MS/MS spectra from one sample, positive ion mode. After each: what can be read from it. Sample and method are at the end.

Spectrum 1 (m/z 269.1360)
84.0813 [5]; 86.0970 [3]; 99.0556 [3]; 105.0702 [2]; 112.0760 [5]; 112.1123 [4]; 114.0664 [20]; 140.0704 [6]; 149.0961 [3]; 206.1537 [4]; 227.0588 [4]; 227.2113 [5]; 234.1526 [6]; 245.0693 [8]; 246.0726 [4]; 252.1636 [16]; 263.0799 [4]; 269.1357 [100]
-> By mass alone: 114.0664 C4H8N3O+, 112.1123 C7H14N+, 112.0760 C6H10NO+, 105.0702 C8H9+, 99.0556 C4H7N2O+, 86.0970 C5H12N+, 84.0813 C5H10N+. Possible markers: 86.0970 (leucine or isoleucine immonium), 84.0813 (lysine or pipecolate immonium). Formula: undetermined. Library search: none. Retention time: 2.8 min.

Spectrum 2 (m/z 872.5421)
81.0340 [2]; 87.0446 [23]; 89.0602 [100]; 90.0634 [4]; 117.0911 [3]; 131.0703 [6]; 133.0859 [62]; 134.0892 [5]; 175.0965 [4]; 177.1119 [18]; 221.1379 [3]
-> [M+NH4]+ of C38H78O20, probably OCCOCCOCCOCCOCCOCCOCCOCCOCCOCCOCCOCCOCCOCCOCCOCCOCCOCCOCCO. Likely class: Organooxygen compounds. Confidence 0.73. Retention time: 2.8 min.
Structure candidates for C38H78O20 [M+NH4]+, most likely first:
  0.73 OCCOCCOCCOCCOCCOCCOCCOCCOCCOCCOCCOCCOCCOCCOCCOCCOCCOCCOCCO
  0.27 none of these
Peak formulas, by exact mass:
  87.0446 C4H7O2+
  89.0602 C4H9O2+ from *CCOCCO
  131.0703 C6H11O3+
  175.0965 C8H15O4+
  177.1119 C8H17O4+ from *CCOCCOCCOCCO

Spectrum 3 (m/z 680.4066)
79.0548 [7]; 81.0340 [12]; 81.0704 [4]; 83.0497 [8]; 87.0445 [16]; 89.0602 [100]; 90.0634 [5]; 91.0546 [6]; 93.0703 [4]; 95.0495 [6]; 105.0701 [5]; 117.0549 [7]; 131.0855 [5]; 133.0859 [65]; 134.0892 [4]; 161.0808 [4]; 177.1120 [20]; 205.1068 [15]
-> By mass alone: 131.0855 C10H11+, 117.0549 C5H9O3+, 95.0495 C6H7O+, 91.0546 C7H7+, 89.0602 C4H9O2+, 87.0445 C4H7O2+, 83.0497 C5H7O+, 81.0340 C5H5O+, 79.0548 C6H7+. Possible markers: 89.0602 (polyethylene glycol unit). Candidate ion formulas, none certain: C29H62NO16+ 0.17. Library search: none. Retention time: 2.8 min.

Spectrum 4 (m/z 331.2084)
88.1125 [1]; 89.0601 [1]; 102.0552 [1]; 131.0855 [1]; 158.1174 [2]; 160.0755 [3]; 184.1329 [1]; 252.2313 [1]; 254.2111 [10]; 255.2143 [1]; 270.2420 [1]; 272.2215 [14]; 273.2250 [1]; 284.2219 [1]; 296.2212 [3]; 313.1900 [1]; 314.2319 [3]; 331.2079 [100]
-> Composition C15H32NaO6+; not identified further. Another ion of the same compound would help confirm this. Retention time: 2.8 min.

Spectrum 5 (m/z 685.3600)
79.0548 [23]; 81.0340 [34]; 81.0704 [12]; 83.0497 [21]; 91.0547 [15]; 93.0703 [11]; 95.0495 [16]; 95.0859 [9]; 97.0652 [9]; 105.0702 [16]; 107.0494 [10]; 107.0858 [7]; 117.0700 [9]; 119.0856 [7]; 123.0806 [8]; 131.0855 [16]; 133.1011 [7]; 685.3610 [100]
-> By mass alone: 131.0855 C10H11+, 119.0856 C9H11+, 117.0700 C9H9+, 107.0858 C8H11+, 107.0494 C7H7O+, 105.0702 C8H9+, 97.0652 C6H9O+, 95.0859 C7H11+, 95.0495 C6H7O+, 93.0703 C7H9+, 91.0547 C7H7+, 83.0497 C5H7O+, 81.0704 C6H9+, 81.0340 C5H5O+, 79.0548 C6H7+. Possible markers: 91.0547 (benzyl or tropylium). Candidate ion formulas, none certain: C31H57O16+ 0.25; C38H53O11+ 0.16. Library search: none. Retention time: 2.8 min.

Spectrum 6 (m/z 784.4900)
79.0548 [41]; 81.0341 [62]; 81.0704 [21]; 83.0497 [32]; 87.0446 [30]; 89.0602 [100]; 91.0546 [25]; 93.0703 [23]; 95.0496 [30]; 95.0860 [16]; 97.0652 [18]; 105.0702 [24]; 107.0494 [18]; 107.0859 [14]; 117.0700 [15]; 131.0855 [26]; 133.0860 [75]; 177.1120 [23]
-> Tentatively HO-PEG17-OH, OCCOCCOCCOCCOCCOCCOCCOCCOCCOCCOCCOCCOCCOCCOCCOCCOCCO or a related isomer (C34H70O18, [M+NH4]+). Confidence 0.51. Retention time: 2.8 min.
Structure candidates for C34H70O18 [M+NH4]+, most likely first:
  0.36 HO-PEG17-OH, OCCOCCOCCOCCOCCOCCOCCOCCOCCOCCOCCOCCOCCOCCOCCOCCOCCO
  0.64 none of these
Peak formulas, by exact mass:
  79.0548 C6H7+
  81.0341 C5H5O+
  81.0704 C6H9+
  83.0497 C5H7O+
  87.0446 C4H7O2+
  89.0602 C4H9O2+
  91.0546 C7H7+
  93.0703 C7H9+
  95.0496 C6H7O+
  95.0860 C7H11+
  97.0652 C6H9O+
  105.0702 C8H9+
  107.0494 C7H7O+
  107.0859 C8H11+
  117.0700 C9H9+
  131.0855 C10H11+
  177.1120 C8H17O4+

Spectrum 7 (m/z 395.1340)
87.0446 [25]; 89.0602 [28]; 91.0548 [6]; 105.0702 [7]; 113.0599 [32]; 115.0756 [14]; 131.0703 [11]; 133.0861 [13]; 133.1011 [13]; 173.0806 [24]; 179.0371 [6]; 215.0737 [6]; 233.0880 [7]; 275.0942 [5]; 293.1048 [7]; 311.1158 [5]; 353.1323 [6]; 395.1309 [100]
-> By mass alone: 115.0756 C6H11O2+, 113.0599 C6H9O2+, 105.0702 C8H9+, 91.0548 C7H7+, 89.0602 C4H9O2+, 87.0446 C4H7O2+. Possible markers: 91.0548 (benzyl or tropylium), 89.0602 (polyethylene glycol unit). Candidate ion formulas, none certain: C20H19N4O5+ 0.32. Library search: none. Retention time: 2.8 min.

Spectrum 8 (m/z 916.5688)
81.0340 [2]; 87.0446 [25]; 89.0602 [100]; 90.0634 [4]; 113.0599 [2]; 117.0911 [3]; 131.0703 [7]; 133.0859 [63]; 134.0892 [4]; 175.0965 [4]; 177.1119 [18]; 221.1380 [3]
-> [M+NH4]+ of C40H82O21, probably OCCOCCOCCOCCOCCOCCOCCOCCOCCOCCOCCOCCOCCOCCOCCOCCOCCOCCOCCOCCO. Likely class: Organooxygen compounds. Confidence 0.77. Retention time: 2.8 min.
Structure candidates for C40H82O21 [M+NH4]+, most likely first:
  0.77 OCCOCCOCCOCCOCCOCCOCCOCCOCCOCCOCCOCCOCCOCCOCCOCCOCCOCCOCCOCCO
  0.23 none of these
Peak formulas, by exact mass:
  87.0446 C4H7O2+
  89.0602 C4H9O2+ from *CCOCCO
  131.0703 C6H11O3+
  175.0965 C8H15O4+
  177.1119 C8H17O4+ from *CCOCCOCCOCCO

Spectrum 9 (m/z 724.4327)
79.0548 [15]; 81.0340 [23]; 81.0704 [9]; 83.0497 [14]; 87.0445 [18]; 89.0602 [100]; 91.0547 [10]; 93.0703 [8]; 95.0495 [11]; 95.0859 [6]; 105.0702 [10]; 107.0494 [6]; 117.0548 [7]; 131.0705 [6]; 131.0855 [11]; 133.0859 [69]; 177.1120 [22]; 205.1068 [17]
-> Ion C31H66NO17+, likely [M+NH4]+ of C31H62O17; structure open. This scan alone may not settle the call. Confidence 0.77. Retention time: 2.8 min.
Structure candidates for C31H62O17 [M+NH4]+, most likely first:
  0.22 O=C(O)CCOCCOCCOCCOCCOCCOCCOCCOCCOCCOCCOCCOCCOCCOCCO
  0.14 COC(=O)COCCOCCOCCOCCOCCOCCOCCOCCOCCOCCOCCOCCOCCOCCO
  0.64 none of these
Peak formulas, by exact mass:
  79.0548 C6H7+
  81.0340 C5H5O+
  81.0704 C6H9+
  83.0497 C5H7O+
  87.0445 C4H7O2+
  89.0602 C4H9O2+
  91.0547 C7H7+
  93.0703 C7H9+
  95.0495 C6H7O+
  95.0859 C7H11+
  105.0702 C8H9+
  107.0494 C7H7O+
  117.0548 C5H9O3+
  131.0705 C6H11O3+
  131.0855 C10H11+
  177.1120 C8H17O4+
  205.1068 C9H17O5+

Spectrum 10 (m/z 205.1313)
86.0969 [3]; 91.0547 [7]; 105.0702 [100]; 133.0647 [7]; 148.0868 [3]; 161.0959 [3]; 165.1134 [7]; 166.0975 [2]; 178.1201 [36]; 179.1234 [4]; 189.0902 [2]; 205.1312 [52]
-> Ion C10H18N2NaO+, likely [M+Na]+ of C10H18N2O; structure open. Another ion of the same compound would help confirm this. Confidence 0.89. Retention time: 2.9 min.
Peak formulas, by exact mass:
  91.0547 C7H7+
  105.0702 C8H9+
  178.1201 C9H17NNaO+ (loss of HCN)
  205.1312 precursor

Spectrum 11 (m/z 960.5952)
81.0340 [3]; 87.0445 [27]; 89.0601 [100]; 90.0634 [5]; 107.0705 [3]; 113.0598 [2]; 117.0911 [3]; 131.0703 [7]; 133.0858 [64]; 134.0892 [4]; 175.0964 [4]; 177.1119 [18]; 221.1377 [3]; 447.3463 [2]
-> [M+NH4]+ of C42H86O22, probably OCCOCCOCCOCCOCCOCCOCCOCCOCCOCCOCCOCCOCCOCCOCCOCCOCCOCCOCCOCCOCCO. This scan alone may not settle the call. Confidence 0.72. Retention time: 2.9 min.
Structure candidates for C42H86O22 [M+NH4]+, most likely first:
  0.72 OCCOCCOCCOCCOCCOCCOCCOCCOCCOCCOCCOCCOCCOCCOCCOCCOCCOCCOCCOCCOCCO
  0.28 none of these
Peak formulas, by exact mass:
  87.0445 C4H7O2+
  89.0601 C4H9O2+ from *CCOCCO
  131.0703 C6H11O3+
  175.0964 C8H15O4+
  177.1119 C8H17O4+ from *CCOCCOCCOCCO

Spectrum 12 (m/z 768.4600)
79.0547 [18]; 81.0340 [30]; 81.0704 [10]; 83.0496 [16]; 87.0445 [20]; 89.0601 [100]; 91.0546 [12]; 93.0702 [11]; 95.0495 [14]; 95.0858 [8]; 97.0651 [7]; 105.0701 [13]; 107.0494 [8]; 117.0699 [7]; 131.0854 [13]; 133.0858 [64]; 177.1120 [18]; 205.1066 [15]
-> Ion formula probably C33H70NO18+. This scan alone may not settle the call. Confidence 0.68. Retention time: 2.9 min.
Structure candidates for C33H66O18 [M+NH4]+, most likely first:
  0.11 O=C(O)CCOCCOCCOCCOCCOCCOCCOCCOCCOCCOCCOCCOCCOCCOCCOCCO
  0.09 COC(=O)COCCOCCOCCOCCOCCOCCOCCOCCOCCOCCOCCOCCOCCOCCOCCO
  0.80 none of these
Peak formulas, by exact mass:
  79.0547 C6H7+
  81.0340 C5H5O+
  81.0704 C6H9+
  83.0496 C5H7O+
  87.0445 C4H7O2+
  89.0601 C4H9O2+
  91.0546 C7H7+
  93.0702 C7H9+
  95.0495 C6H7O+
  95.0858 C7H11+
  97.0651 C6H9O+
  105.0701 C8H9+
  107.0494 C7H7O+
  117.0699 C9H9+
  131.0854 C10H11+
  177.1120 C8H17O4+
  205.1066 C9H17O5+

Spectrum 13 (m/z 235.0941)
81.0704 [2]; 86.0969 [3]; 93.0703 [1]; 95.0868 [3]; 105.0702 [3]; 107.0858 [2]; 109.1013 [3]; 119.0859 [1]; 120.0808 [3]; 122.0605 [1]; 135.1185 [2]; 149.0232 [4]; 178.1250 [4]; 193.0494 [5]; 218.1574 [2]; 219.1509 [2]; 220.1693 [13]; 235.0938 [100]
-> By mass alone: 119.0859 C9H11+, 109.1013 C8H13+, 107.0858 C8H11+, 105.0702 C8H9+, 93.0703 C7H9+, 86.0969 C5H12N+, 81.0704 C6H9+. Possible markers: 86.0969 (leucine or isoleucine immonium). Formula: undetermined. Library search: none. Retention time: 2.9 min.

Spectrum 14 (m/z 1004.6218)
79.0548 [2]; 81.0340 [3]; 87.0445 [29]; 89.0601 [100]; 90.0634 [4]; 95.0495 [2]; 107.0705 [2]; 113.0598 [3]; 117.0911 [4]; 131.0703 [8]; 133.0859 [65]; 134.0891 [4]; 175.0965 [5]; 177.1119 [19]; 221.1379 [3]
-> [M+NH4]+ of C44H90O23, probably OCCOCCOCCOCCOCCOCCOCCOCCOCCOCCOCCOCCOCCOCCOCCOCCOCCOCCOCCOCCOCCOCCO. Likely class: Organooxygen compounds. Confidence 0.74. Retention time: 2.9 min.
Structure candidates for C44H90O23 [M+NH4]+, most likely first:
  0.74 OCCOCCOCCOCCOCCOCCOCCOCCOCCOCCOCCOCCOCCOCCOCCOCCOCCOCCOCCOCCOCCOCCO
  0.26 none of these
Peak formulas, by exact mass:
  87.0445 C4H7O2+
  89.0601 C4H9O2+ from *CCOCCO
  131.0703 C6H11O3+
  175.0965 C8H15O4+
  177.1119 C8H17O4+ from *CCOCCOCCOCCO

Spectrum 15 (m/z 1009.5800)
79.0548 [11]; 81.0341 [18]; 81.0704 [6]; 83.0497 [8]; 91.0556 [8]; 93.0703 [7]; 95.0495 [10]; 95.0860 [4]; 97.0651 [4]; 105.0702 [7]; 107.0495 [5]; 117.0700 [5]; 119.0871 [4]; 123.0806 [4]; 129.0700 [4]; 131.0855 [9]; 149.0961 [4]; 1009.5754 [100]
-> [M+Na]+ of C44H90O23; best candidate, uncertain: OCCOCCOCCOCCOCCOCCOCCOCCOCCOCCOCCOCCOCCOCCOCCOCCOCCOCCOCCOCCOCCOCCO. Another ion of the same compound would help confirm this. Confidence 0.68. Retention time: 2.9 min.
Peak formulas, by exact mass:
  79.0548 C6H7+
  81.0341 C5H5O+
  81.0704 C6H9+
  83.0497 C5H7O+
  93.0703 C7H9+
  95.0495 C6H7O+
  95.0860 C7H11+
  97.0651 C6H9O+
  105.0702 C8H9+
  107.0495 C7H7O+
  117.0700 C9H9+
  123.0806 C8H11O+
  129.0700 C10H9+
  131.0855 C10H11+
  149.0961 C10H13O+
  1009.5754 precursor

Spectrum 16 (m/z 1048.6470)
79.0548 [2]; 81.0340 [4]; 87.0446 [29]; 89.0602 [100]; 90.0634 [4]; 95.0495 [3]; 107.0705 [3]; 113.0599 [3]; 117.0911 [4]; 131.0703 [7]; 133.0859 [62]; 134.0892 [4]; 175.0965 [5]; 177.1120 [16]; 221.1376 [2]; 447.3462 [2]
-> [M+NH4]+ of C46H94O24; best candidate, uncertain: OCCOCCOCCOCCOCCOCCOCCOCCOCCOCCOCCOCCOCCOCCOCCOCCOCCOCCOCCOCCOCCOCCOCCO. This scan alone may not settle the call. Confidence 0.61. Retention time: 3.0 min.
Structure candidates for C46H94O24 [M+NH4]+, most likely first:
  0.61 OCCOCCOCCOCCOCCOCCOCCOCCOCCOCCOCCOCCOCCOCCOCCOCCOCCOCCOCCOCCOCCOCCOCCO
  0.39 none of these
Peak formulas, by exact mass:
  81.0340 C5H5O+
  87.0446 C4H7O2+
  89.0602 C4H9O2+
  131.0703 C6H11O3+
  175.0965 C8H15O4+
  177.1120 C8H17O4+

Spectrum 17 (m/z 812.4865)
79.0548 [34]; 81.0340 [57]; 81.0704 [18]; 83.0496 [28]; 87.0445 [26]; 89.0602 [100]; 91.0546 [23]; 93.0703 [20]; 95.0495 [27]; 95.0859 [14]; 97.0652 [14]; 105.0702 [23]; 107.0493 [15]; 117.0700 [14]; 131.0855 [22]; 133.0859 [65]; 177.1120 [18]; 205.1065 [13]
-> By mass alone: 131.0855 C10H11+, 117.0700 C9H9+, 107.0493 C7H7O+, 105.0702 C8H9+, 97.0652 C6H9O+, 95.0859 C7H11+, 95.0495 C6H7O+, 93.0703 C7H9+, 91.0546 C7H7+, 89.0602 C4H9O2+, 87.0445 C4H7O2+, 83.0496 C5H7O+, 81.0704 C6H9+, 81.0340 C5H5O+, 79.0548 C6H7+. Possible markers: 91.0546 (benzyl or tropylium), 89.0602 (polyethylene glycol unit). Formula: undetermined. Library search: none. Retention time: 3.0 min.

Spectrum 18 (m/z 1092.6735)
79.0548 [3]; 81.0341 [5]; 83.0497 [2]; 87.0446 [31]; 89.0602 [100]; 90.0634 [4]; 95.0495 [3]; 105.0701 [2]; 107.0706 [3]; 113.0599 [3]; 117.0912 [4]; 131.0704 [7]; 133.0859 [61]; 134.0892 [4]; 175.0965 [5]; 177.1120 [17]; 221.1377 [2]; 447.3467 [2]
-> [M+NH4]+ of C48H98O25, probably OCCOCCOCCOCCOCCOCCOCCOCCOCCOCCOCCOCCOCCOCCOCCOCCOCCOCCOCCOCCOCCOCCOCCOCCO. Confidence 0.70. Retention time: 3.0 min.
Structure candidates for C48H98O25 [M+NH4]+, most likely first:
  0.70 OCCOCCOCCOCCOCCOCCOCCOCCOCCOCCOCCOCCOCCOCCOCCOCCOCCOCCOCCOCCOCCOCCOCCOCCO
  0.30 none of these
Peak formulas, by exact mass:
  81.0341 C5H5O+
  87.0446 C4H7O2+
  89.0602 C4H9O2+ from *CCOCCO
  117.0912 C6H13O2+
  131.0704 C6H11O3+
  175.0965 C8H15O4+
  177.1120 C8H17O4+ from *CCOCCOCCOCCO

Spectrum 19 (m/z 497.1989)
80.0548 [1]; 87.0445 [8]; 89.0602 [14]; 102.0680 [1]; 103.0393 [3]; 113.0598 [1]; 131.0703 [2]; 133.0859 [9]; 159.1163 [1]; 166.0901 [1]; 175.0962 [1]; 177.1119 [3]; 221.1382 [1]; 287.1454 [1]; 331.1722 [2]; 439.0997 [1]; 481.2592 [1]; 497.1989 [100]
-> Ion C22H34NaO11+, likely [M+Na]+ of C22H34O11; structure open. Likely class: Benzene and substituted derivatives. Another ion of the same compound would help confirm this. Confidence 0.88. Retention time: 3.0 min.
Peak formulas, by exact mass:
  87.0445 C4H7O2+
  89.0602 C4H9O2+
  103.0393 C4H7O3+
  113.0598 C6H9O2+
  131.0703 C6H11O3+
  159.1163 C12H15+
  175.0962 C8H15O4+
  177.1119 C8H17O4+
  221.1382 C10H21O5+
  331.1722 C14H28NaO7+
  497.1989 precursor

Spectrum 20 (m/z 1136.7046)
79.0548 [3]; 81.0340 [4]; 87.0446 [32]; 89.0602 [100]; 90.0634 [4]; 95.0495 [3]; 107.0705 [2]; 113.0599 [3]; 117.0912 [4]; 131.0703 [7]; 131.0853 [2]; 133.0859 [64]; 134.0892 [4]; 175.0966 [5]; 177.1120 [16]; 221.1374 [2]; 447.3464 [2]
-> [M+NH4]+ of C50H102O26; best candidate, uncertain: OCCOCCOCCOCCOCCOCCOCCOCCOCCOCCOCCOCCOCCOCCOCCOCCOCCOCCOCCOCCOCCOCCOCCOCCOCCO. Confidence 0.66. Retention time: 3.0 min.
Structure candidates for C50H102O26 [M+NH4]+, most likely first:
  0.66 OCCOCCOCCOCCOCCOCCOCCOCCOCCOCCOCCOCCOCCOCCOCCOCCOCCOCCOCCOCCOCCOCCOCCOCCOCCO
  0.34 none of these
Peak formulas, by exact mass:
  81.0340 C5H5O+
  87.0446 C4H7O2+
  89.0602 C4H9O2+
  117.0912 C6H13O2+
  131.0703 C6H11O3+
  175.0966 C8H15O4+
  177.1120 C8H17O4+

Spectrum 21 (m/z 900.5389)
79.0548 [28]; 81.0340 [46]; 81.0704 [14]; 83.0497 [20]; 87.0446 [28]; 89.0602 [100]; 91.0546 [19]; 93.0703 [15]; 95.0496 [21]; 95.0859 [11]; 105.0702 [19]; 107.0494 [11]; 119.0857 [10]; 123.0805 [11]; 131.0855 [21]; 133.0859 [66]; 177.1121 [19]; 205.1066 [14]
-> By mass alone: 131.0855 C10H11+, 119.0857 C9H11+, 107.0494 C7H7O+, 105.0702 C8H9+, 95.0859 C7H11+, 95.0496 C6H7O+, 93.0703 C7H9+, 91.0546 C7H7+, 89.0602 C4H9O2+, 87.0446 C4H7O2+, 83.0497 C5H7O+, 81.0704 C6H9+, 81.0340 C5H5O+, 79.0548 C6H7+. Possible markers: 91.0546 (benzyl or tropylium), 89.0602 (polyethylene glycol unit). Formula: undetermined. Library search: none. Retention time: 3.0 min.

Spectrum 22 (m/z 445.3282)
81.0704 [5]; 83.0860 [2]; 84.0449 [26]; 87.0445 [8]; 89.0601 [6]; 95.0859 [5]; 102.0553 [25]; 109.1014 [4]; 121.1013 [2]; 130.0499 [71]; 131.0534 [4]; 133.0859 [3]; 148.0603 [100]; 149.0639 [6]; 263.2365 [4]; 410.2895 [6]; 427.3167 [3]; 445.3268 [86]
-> By mass alone: 130.0499 C5H8NO3+, 102.0553 C4H8NO2+, 95.0859 C7H11+, 89.0601 C4H9O2+, 87.0445 C4H7O2+, 84.0449 C4H6NO+. Possible markers: 84.0449 (glutamate or glutamine fragment). Formula: undetermined. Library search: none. Retention time: 3.1 min.

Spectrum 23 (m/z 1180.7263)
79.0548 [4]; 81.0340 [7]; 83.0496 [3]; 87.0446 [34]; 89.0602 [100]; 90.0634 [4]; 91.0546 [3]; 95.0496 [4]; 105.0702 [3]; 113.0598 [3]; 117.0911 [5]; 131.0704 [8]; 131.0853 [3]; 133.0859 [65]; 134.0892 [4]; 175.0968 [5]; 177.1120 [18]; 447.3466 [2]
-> [M+NH4]+ of C52H106O27; best candidate, uncertain: OCCOCCOCCOCCOCCOCCOCCOCCOCCOCCOCCOCCOCCOCCOCCOCCOCCOCCOCCOCCOCCOCCOCCOCCOCCOCCO. Confidence 0.54. Retention time: 3.1 min.
Structure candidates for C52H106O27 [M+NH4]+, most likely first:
  0.54 OCCOCCOCCOCCOCCOCCOCCOCCOCCOCCOCCOCCOCCOCCOCCOCCOCCOCCOCCOCCOCCOCCOCCOCCOCCOCCO
  0.46 none of these
Peak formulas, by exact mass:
  81.0340 C5H5O+
  87.0446 C4H7O2+
  89.0602 C4H9O2+
  95.0496 C6H7O+
  117.0911 C6H13O2+
  131.0704 C6H11O3+
  175.0968 C8H15O4+
  177.1120 C8H17O4+

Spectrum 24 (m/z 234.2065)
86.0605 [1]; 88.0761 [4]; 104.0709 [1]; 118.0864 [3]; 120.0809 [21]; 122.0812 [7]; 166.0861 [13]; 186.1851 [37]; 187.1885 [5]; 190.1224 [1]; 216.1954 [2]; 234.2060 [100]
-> Ion C12H28NO3+, likely [M+H]+ of C12H27NO3; structure open. This scan alone may not settle the call. Confidence 0.73. Retention time: 3.1 min.
Structure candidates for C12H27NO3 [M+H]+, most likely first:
  0.43 N,N-bis(2-hydroxyethyl)octan-1-amine oxide, CCCCCCCC[N+]([O-])(CCO)CCO
  0.03 CCCCC(CC)C[N+]([O-])(CCO)CCO (in silico)
  0.54 none of these
Peak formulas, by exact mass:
  88.0761 C4H10NO+
  118.0864 C5H12NO2+
  122.0812 C4H12NO3+
  186.1851 C11H24NO+ (loss of CH4O2)
  216.1954 C12H26NO2+ (loss of H2O)
  234.2060 precursor

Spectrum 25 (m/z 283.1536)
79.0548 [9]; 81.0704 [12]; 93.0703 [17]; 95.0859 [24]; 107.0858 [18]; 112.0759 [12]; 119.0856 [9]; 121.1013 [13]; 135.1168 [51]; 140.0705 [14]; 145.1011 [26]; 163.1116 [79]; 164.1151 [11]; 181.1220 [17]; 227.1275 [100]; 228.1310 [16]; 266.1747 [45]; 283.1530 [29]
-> Ion C15H23O5+, likely [M+H]+ of C15H22O5; structure open. Confidence 0.77. Retention time: 3.1 min.
Peak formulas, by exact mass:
  79.0548 C6H7+
  81.0704 C6H9+
  93.0703 C7H9+
  95.0859 C7H11+
  107.0858 C8H11+
  119.0856 C9H11+
  135.1168 C10H15+
  145.1011 C11H13+
  163.1116 C11H15O+
  181.1220 C11H17O2+
  227.1275 C12H19O4+ (loss of C3H4O)
  283.1530 precursor

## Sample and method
Organism: Homo sapiens
Acquired on: Q Exactive
Preparation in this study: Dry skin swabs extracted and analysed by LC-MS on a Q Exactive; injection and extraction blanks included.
Material: skin swab, left hip (dry swab)
Time: 14 days since placement
Clinical group: post rupture
Data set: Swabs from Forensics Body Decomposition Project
